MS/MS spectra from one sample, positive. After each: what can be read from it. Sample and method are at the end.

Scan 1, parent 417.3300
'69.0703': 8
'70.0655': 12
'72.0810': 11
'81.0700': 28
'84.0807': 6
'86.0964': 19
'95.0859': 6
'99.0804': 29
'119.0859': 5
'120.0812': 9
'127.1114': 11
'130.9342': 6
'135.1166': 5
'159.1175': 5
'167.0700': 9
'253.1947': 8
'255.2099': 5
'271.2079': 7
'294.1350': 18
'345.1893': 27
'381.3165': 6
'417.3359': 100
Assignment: By mass alone: 120.0812 C8H10N+, 86.0964 C5H12N+, 81.0700 C6H9+, 72.0810 C4H10N+, 70.0655 C4H8N+. Possible markers: 120.0812 (phenylalanine immonium), 86.0964 (leucine or isoleucine immonium), 70.0655 (proline immonium). No confident formula. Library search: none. Elutes at 3.9 min.

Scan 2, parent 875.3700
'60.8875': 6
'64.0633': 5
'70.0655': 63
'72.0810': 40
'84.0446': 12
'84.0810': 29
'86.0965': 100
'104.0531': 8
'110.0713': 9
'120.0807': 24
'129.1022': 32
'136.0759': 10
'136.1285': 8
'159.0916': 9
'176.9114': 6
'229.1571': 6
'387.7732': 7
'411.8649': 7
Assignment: By mass alone: 120.0807 C8H10N+, 86.0965 C5H12N+, 84.0810 C5H10N+, 72.0810 C4H10N+, 70.0655 C4H8N+. Possible markers: 120.0807 (phenylalanine immonium), 86.0965 (leucine or isoleucine immonium), 84.0810 (lysine or pipecolate immonium). No confident formula. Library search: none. Elutes at 3.9 min.

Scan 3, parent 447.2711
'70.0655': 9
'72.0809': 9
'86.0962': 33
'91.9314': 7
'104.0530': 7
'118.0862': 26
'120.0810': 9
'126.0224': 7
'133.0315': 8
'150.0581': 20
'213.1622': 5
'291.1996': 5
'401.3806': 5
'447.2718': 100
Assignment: By mass alone: 120.0810 C8H10N+, 118.0862 C5H12NO2+, 86.0962 C5H12N+, 72.0809 C4H10N+, 70.0655 C4H8N+. Possible markers: 120.0810 (phenylalanine immonium), 86.0962 (leucine or isoleucine immonium), 70.0655 (proline immonium). Candidate ion formulas, none certain: C22H43N2O3S2+ 0.08. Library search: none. Elutes at 3.9 min.

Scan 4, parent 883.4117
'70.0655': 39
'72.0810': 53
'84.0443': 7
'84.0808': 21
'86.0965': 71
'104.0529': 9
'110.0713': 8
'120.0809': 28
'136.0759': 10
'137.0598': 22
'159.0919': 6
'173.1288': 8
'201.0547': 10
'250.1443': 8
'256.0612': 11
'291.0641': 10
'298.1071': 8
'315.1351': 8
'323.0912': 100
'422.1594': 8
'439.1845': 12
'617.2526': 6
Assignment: By mass alone: 120.0809 C8H10N+, 86.0965 C5H12N+, 84.0808 C5H10N+, 72.0810 C4H10N+, 70.0655 C4H8N+. Possible markers: 120.0809 (phenylalanine immonium), 86.0965 (leucine or isoleucine immonium), 84.0808 (lysine or pipecolate immonium). No confident formula. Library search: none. Elutes at 3.9 min.

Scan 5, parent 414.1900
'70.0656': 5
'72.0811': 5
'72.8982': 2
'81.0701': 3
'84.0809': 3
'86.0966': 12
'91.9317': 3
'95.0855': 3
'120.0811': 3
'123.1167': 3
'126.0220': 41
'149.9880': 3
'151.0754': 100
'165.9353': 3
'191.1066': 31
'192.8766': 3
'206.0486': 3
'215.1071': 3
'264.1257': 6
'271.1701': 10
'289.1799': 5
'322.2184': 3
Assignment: By mass alone: 86.0966 C5H12N+, 72.0811 C4H10N+, 70.0656 C4H8N+. No confident formula. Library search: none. Elutes at 3.9 min.

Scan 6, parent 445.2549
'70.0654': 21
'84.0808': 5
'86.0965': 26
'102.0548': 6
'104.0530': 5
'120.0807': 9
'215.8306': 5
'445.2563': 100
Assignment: By mass alone: 120.0807 C8H10N+, 102.0548 C4H8NO2+, 86.0965 C5H12N+, 84.0808 C5H10N+, 70.0654 C4H8N+. Possible markers: 120.0807 (phenylalanine immonium), 86.0965 (leucine or isoleucine immonium), 84.0808 (lysine or pipecolate immonium). Candidate ion formulas, none certain: C21H37N2O8+ 0.17; C22H41N2O3S2+ 0.09. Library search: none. Elutes at 3.9 min.

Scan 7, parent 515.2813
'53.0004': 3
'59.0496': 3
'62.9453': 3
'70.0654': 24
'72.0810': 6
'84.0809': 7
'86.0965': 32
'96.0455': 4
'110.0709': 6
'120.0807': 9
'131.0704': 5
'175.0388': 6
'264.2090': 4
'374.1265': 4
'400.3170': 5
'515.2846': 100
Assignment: By mass alone: 120.0807 C8H10N+, 86.0965 C5H12N+, 84.0809 C5H10N+, 72.0810 C4H10N+, 70.0654 C4H8N+. Possible markers: 120.0807 (phenylalanine immonium), 86.0965 (leucine or isoleucine immonium), 84.0809 (lysine or pipecolate immonium). No confident formula. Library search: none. Elutes at 4.0 min.

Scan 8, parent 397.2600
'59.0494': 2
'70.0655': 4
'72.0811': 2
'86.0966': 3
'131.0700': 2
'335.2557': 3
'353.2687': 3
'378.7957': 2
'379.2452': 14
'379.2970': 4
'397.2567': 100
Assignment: By mass alone: 86.0966 C5H12N+, 72.0811 C4H10N+, 70.0655 C4H8N+, 59.0494 C3H7O+. Possible markers: 86.0966 (leucine or isoleucine immonium), 70.0655 (proline immonium). No confident formula. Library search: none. Elutes at 4.0 min.

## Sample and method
Sample origin: Mus musculus
MS platform: Q Exactive
Preparation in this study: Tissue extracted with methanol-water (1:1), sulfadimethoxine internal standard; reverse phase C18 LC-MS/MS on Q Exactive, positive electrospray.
Extract: methanol-water (1:1)
Method: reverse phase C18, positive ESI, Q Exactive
Material: caecum
Data set: ABX 3D Mouse Plates 1-16
MassIVE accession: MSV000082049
